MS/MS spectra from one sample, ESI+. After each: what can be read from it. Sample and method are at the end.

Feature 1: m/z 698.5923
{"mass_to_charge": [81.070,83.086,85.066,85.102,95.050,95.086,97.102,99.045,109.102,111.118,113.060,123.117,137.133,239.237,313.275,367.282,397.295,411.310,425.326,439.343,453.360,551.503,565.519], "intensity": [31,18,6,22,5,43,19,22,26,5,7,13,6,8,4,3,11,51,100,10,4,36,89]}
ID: Ion formula C41H80NO7+; adduct and structure open. Class: Glycerolipids. Retention time: 695 s.
Peak assignments: 81.070 C6H9+ | 83.086 C6H11+ | 85.066 C5H9O+ | 85.102 C6H13+ | 95.050 C6H7O+ | 95.086 C7H11+ | 97.102 C7H13+ | 99.045 C5H7O2+ | 109.102 C8H13+ | 111.118 C8H15+ | 113.060 C6H9O2+ | 123.117 C9H15+ | 137.133 C10H17+ | 239.237 C16H31O+ | 313.275 C19H37O3+ | 439.343 C26H47O5+ | 551.503 C35H67O4+ | 565.519 C36H69O4+

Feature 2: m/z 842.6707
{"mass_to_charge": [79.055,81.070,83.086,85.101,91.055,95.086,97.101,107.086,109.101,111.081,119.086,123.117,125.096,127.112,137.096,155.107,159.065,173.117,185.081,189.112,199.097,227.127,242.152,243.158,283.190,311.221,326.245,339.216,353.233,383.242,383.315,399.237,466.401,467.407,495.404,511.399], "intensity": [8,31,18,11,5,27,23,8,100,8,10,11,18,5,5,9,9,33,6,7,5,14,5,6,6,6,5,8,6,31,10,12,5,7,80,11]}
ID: No formula scored well. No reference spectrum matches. Retention time: 703 s.

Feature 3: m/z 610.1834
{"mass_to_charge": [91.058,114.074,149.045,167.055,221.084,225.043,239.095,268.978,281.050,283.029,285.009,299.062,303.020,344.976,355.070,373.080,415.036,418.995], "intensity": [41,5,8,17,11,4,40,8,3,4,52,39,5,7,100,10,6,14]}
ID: Reads as siloxane background ion. Retention time: 703 s.

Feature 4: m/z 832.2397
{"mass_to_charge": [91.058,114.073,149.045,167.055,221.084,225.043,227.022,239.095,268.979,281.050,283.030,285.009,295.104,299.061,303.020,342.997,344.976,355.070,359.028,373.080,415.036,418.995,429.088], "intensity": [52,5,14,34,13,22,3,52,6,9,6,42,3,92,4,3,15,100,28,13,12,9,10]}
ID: Reads as siloxane background ion. Retention time: 706 s.

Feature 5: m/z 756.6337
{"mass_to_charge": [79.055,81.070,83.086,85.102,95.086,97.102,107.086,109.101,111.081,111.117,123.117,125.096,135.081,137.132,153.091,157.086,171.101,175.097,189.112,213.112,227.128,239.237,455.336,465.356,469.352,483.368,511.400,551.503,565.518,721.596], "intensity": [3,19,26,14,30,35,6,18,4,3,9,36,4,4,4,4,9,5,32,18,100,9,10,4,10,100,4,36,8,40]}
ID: Ion formula C44H86NO8+; adduct and structure open. Class: Glycerolipids. Retention time: 708 s.
Peak assignments: 81.070 C6H9+ | 83.086 C6H11+ | 85.102 C6H13+ | 95.086 C7H11+ | 97.102 C7H13+ | 107.086 C8H11+ | 109.101 C8H13+ | 111.081 C7H11O+ | 123.117 C9H15+ | 125.096 C8H13O+ | 157.086 C8H13O3+ | 171.101 C9H15O3+ | 175.097 C8H15O4+ | 189.112 C9H17O4+ | 213.112 C11H17O4+ | 227.128 C12H19O4+ | 239.237 C16H31O+ | 511.400 C30H55O6+

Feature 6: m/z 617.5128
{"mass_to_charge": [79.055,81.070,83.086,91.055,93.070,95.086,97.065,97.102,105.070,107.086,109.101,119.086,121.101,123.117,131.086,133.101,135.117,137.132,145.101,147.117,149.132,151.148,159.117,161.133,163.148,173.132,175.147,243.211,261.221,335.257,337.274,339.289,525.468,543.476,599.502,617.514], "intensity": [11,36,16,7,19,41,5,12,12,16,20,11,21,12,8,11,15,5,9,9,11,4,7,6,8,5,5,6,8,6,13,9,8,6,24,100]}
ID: Tentative composition C39H69O5+. Retention time: 711 s.
Peak assignments: 79.055 C6H7+ | 81.070 C6H9+ | 83.086 C6H11+ | 91.055 C7H7+ | 93.070 C7H9+ | 95.086 C7H11+ | 97.065 C6H9O+ | 97.102 C7H13+ | 105.070 C8H9+ | 107.086 C8H11+ | 109.101 C8H13+ | 119.086 C9H11+ | 121.101 C9H13+ | 123.117 C9H15+ | 131.086 C10H11+ | 133.101 C10H13+ | 135.117 C10H15+ | 137.132 C10H17+ | 145.101 C11H13+ | 147.117 C11H15+ | 149.132 C11H17+ | 151.148 C11H19+ | 159.117 C12H15+ | 161.133 C12H17+ | 163.148 C12H19+ | 173.132 C13H17+ | 243.211 C18H27+ | 261.221 C18H29O+ | 337.274 C21H37O3+ | 525.468 C36H61O2+ | 617.514 precursor

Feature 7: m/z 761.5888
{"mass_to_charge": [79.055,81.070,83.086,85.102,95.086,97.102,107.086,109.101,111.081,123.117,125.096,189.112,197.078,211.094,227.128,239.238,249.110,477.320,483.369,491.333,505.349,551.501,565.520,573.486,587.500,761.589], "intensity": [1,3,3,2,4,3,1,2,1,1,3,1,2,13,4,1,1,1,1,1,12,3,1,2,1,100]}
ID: Tentative composition C44H82NaO8+. Retention time: 712 s.
Peak assignments: 81.070 C6H9+ | 83.086 C6H11+ | 85.102 C6H13+ | 95.086 C7H11+ | 97.102 C7H13+ | 107.086 C8H11+ | 109.101 C8H13+ | 111.081 C7H11O+ | 123.117 C9H15+ | 125.096 C8H13O+ | 189.112 C9H17O4+ | 197.078 C8H14NaO4+ | 211.094 C9H16NaO4+ | 227.128 C12H19O4+ | 239.238 C16H31O+ | 249.110 C12H18NaO4+ | 477.320 C26H46NaO6+ | 483.369 C28H51O6+ | 551.501 C33H68NaO4+ | 565.520 C36H69O4+ | 573.486 C35H66NaO4+ | 761.589 precursor

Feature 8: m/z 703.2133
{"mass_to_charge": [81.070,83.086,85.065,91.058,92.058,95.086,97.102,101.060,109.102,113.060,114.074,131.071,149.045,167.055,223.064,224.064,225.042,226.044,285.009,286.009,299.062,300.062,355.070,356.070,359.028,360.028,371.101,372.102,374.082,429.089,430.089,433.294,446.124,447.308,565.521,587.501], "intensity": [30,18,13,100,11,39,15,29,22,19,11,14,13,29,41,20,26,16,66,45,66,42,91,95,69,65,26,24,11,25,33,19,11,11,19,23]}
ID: Reads as siloxane background ion. Retention time: 712 s.

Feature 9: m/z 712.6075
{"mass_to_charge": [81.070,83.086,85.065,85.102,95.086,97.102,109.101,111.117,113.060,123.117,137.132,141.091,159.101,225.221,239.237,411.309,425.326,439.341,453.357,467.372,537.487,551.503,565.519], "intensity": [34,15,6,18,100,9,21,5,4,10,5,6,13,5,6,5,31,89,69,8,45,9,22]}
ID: Tentative composition C42H82NO7+. Retention time: 714 s.

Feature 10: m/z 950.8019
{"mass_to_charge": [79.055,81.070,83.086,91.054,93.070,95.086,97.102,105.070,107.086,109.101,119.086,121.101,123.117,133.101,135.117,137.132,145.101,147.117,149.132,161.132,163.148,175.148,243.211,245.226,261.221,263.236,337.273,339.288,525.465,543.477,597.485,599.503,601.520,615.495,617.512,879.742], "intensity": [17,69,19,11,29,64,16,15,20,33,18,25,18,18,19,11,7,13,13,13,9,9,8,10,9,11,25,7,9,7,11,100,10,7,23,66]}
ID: Tentative composition C57H108NO9+. Retention time: 716 s.
Peak assignments: 79.055 C6H7+ | 81.070 C6H9+ | 83.086 C6H11+ | 91.054 C7H7+ | 93.070 C7H9+ | 95.086 C7H11+ | 97.102 C7H13+ | 105.070 C8H9+ | 107.086 C8H11+ | 109.101 C8H13+ | 119.086 C9H11+ | 121.101 C9H13+ | 123.117 C9H15+ | 133.101 C10H13+ | 135.117 C10H15+ | 137.132 C10H17+ | 145.101 C11H13+ | 147.117 C11H15+ | 161.132 C12H17+ | 163.148 C12H19+ | 175.148 C13H19+ | 243.211 C18H27+ | 245.226 C18H29+ | 261.221 C18H29O+ | 543.477 C36H63O3+ | 601.520 C39H69O4+

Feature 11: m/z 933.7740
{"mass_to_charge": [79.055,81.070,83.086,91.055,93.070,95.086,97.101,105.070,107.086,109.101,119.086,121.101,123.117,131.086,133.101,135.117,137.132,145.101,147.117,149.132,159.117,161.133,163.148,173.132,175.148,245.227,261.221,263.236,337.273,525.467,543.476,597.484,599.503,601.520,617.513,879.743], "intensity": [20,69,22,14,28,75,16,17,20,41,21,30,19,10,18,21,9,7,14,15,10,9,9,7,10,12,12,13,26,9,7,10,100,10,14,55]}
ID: Tentative composition C57H105O9+. Retention time: 716 s.
Peak assignments: 79.055 C6H7+ | 81.070 C6H9+ | 83.086 C6H11+ | 91.055 C7H7+ | 93.070 C7H9+ | 95.086 C7H11+ | 97.101 C7H13+ | 105.070 C8H9+ | 107.086 C8H11+ | 109.101 C8H13+ | 119.086 C9H11+ | 121.101 C9H13+ | 123.117 C9H15+ | 131.086 C10H11+ | 133.101 C10H13+ | 135.117 C10H15+ | 137.132 C10H17+ | 145.101 C11H13+ | 147.117 C11H15+ | 149.132 C11H17+ | 159.117 C12H15+ | 161.133 C12H17+ | 163.148 C12H19+ | 173.132 C13H17+ | 175.148 C13H19+ | 245.227 C18H29+ | 261.221 C18H29O+ | 525.467 C36H61O2+ | 601.520 C39H69O4+

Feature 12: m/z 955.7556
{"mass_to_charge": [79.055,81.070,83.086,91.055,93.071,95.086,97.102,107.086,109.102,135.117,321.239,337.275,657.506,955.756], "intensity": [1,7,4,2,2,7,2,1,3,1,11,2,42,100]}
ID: Tentative composition C57H104NaO9+. Retention time: 717 s.
Peak assignments: 81.070 C6H9+ | 83.086 C6H11+ | 91.055 C7H7+ | 93.071 C7H9+ | 95.086 C7H11+ | 97.102 C7H13+ | 109.102 C8H13+ | 337.275 C21H37O3+ | 657.506 C39H70NaO6+ | 955.756 precursor

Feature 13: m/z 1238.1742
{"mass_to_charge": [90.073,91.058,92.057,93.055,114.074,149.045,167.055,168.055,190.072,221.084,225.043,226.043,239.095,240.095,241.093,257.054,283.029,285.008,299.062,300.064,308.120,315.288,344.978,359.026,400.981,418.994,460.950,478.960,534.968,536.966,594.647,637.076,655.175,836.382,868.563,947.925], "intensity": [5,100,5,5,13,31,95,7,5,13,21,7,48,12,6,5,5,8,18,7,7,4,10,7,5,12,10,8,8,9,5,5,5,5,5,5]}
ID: Reads as siloxane background ion. Retention time: 726 s.

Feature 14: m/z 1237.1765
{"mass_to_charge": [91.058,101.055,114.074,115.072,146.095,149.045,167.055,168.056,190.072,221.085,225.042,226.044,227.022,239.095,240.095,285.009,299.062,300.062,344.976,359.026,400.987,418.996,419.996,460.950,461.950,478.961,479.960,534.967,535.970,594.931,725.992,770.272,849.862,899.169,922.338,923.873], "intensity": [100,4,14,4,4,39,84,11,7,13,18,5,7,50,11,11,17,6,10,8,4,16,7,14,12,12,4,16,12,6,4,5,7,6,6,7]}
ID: No formula scored well. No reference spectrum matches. Retention time: 733 s.

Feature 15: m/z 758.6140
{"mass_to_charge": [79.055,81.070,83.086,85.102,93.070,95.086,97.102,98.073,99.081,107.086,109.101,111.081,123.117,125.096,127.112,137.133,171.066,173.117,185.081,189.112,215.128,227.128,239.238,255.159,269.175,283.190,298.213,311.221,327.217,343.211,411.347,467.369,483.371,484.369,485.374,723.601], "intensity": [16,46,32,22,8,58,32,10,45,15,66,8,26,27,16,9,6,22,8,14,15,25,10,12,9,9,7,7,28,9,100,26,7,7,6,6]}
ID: Candidate ion formulas, none certain: C43H84NO9+ (score 0.81, explains 86%). If right, neutral C43H83NO9, [M+H]+. Assuming C43H84NO9+: peaks explained: 483.371 C28H51O6+, 411.347 C25H47O4+, 327.217 C18H31O5+, 311.221 C18H31O4+, 283.190 C16H27O4+, 269.175 C15H25O4+, 255.159 C14H23O4+, 239.238 C16H31O+, 227.128 C12H19O4+, 215.128 C11H19O4+, 189.112 C9H17O4+, 185.081 C9H13O4+, 173.117 C9H17O3+, 171.066 C8H11O4+, 137.133 C10H17+, 127.112 C8H15O+, 125.096 C8H13O+, 123.117 C9H15+, 111.081 C7H11O+, 109.101 C8H13+, 107.086 C8H11+, 99.081 C6H11O+, 97.102 C7H13+, 95.086 C7H11+, 93.070 C7H9+, 85.102 C6H13+, 83.086 C6H11+, 81.070 C6H9+, 79.055 C6H7+. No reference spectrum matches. Retention time: 733 s.

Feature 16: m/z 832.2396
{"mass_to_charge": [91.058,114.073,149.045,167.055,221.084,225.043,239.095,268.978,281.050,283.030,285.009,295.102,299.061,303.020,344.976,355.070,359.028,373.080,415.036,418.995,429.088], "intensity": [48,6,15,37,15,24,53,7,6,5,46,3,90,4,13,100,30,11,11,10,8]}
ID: Reads as siloxane background ion. Retention time: 736 s.

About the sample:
Mass spectrometer: Q Exactive
Preparation in this study: Cells extracted with 20% MeOH; supernatants enriched and desalted by PPL solid phase extraction. Q Exactive, top5 DDA MS/MS, positive mode.
Run type: standard
Method: Q Exactive, positive mode, top5 DDA
Dataset: Pseudonitzschia Cell Extracts 191228
Repository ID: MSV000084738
